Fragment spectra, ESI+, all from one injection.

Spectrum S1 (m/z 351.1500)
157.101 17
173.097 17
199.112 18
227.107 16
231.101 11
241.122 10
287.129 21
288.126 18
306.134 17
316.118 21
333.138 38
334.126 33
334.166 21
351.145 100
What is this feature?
Small ions: 157.101 C12H13+. Formula: undetermined. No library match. Retention 3.8 min.

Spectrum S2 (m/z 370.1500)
124.087 77
177.091 44 C11H13O2+
201.091 49 C13H13O2+
245.118 53 C15H17O3+
261.112 54 C15H17O4+
289.106 90 C16H17O5+ (loss of CH7NO3)
289.144 62
307.119 81 C16H19O6+ (loss of CH5NO2)
317.102 47 C17H17O6+ (loss of 2 H2O + NH3)
317.138 54
335.113 100 C17H19O7+ (loss of H2O + NH3)
335.149 56
353.125 76
353.159 62
What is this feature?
Ion C17H24NO8+, likely [M+NH4]+ of C17H20O8; structure open. Confidence 0.84. Retention 3.8 min.

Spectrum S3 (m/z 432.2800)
87.044 7 C4H7O2+
89.060 100 C4H9O2+ from *CCOCCO
109.065 4
133.086 71 C6H13O3+ from *CCOCCOCCO
134.089 4
161.096 3
177.112 19 C8H17O4+ from *CCOCCOCCOCCO
333.132 3
361.129 4
379.140 4
391.138 3
415.140 9
415.254 15 C18H39O10+ (loss of NH3)
What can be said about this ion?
Likely Nonaethylene glycol, OCCOCCOCCOCCOCCOCCOCCOCCOCCO (C18H38O10, [M+NH4]+). Likely class: Organooxygen compounds. Confidence 0.85. Retention 3.8 min.
Structure candidates for C18H38O10 [M+NH4]+, most likely first: Nonaethylene glycol, OCCOCCOCCOCCOCCOCCOCCOCCOCCO (85%); something else (15%)

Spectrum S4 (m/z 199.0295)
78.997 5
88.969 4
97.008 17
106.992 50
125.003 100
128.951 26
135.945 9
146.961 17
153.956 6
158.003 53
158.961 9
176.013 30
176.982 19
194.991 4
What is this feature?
Reads as inorganic or metal-containing ion. This scan alone may not settle the call. Confidence 0.78. Retention 3.8 min.

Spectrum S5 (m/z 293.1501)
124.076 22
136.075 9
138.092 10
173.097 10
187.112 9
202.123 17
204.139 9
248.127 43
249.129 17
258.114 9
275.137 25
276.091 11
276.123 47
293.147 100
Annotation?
Neutral losses: NH3 to 276.123, H2O + NH3 to 258.114. Small ions: 138.092 C8H12NO+, 124.076 C7H10NO+. Formula: undetermined. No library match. Retention 3.8 min.

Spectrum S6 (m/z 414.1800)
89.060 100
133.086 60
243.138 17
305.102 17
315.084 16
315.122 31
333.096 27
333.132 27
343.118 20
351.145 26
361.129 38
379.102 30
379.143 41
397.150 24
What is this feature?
Reads as metal adduct ion. This scan alone may not settle the call. Confidence 0.71. Retention 3.8 min.

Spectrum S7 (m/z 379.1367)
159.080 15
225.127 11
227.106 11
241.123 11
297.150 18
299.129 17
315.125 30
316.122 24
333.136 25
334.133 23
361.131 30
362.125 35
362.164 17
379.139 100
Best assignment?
Best ion formula, uncertain: C19H23O8+. This scan alone may not settle the call. Retention 3.9 min.

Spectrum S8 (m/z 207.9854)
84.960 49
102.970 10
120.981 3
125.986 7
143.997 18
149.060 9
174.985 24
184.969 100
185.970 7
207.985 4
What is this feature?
Reads as inorganic or metal-containing ion. Confidence 0.80. Retention 3.9 min.

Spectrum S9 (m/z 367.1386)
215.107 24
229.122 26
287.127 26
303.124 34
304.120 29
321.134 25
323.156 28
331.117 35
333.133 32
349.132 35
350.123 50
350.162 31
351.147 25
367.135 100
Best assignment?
Probably not a sample metabolite as such: calcium adduct ion, CaC15H28O6Na+. Confidence 0.52. Retention 3.9 min.

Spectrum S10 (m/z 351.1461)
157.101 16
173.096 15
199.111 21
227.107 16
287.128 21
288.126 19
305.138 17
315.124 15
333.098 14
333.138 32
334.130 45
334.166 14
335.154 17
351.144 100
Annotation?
Small ions: 157.101 C12H13+. Formula: undetermined. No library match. Retention 3.9 min.

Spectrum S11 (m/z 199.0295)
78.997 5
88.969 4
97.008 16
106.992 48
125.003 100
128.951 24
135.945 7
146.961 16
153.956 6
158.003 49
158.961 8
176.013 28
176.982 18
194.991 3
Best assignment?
Reads as inorganic or metal-containing ion. This scan alone may not settle the call. Confidence 0.78. Retention 3.9 min.

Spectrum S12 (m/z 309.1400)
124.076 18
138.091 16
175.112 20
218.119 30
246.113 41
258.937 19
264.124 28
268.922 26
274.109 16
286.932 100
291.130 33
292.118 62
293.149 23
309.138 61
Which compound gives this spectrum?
Neutral losses: H2O to 291.130. Small ions: 124.076 C7H10NO+. Formula: undetermined. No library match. Retention 3.9 min.

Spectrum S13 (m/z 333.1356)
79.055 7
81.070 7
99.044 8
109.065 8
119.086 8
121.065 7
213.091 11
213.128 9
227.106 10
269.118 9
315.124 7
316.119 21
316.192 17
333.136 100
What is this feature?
Small ions: 119.086 C9H11+, 109.065 C7H9O+, 99.044 C5H7O2+, 81.070 C6H9+, 79.055 C6H7+. Formula: undetermined. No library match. Retention 3.9 min.

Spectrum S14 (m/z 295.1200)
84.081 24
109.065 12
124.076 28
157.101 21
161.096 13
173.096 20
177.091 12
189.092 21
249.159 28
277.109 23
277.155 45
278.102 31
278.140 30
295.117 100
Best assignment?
Probably not a sample metabolite as such: calcium adduct ion, CaC12H21N3O3+. Confidence 0.52. Retention 3.9 min.

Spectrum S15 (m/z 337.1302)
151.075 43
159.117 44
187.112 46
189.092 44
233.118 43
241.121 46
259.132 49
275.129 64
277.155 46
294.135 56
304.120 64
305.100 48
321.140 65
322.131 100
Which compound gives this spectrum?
Small ions: 159.117 C12H15+. Formula: undetermined. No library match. Retention 3.9 min.

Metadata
Source given for the study: environmental samples
Mass spectrometer: Q Exactive
Study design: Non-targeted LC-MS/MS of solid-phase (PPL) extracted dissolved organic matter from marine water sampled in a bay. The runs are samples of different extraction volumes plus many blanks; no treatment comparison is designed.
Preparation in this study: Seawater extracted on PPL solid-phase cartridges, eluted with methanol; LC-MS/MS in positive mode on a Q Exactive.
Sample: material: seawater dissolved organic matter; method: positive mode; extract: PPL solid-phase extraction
Data set: Marine DOM Hawaii K-Bay Survey
Tags: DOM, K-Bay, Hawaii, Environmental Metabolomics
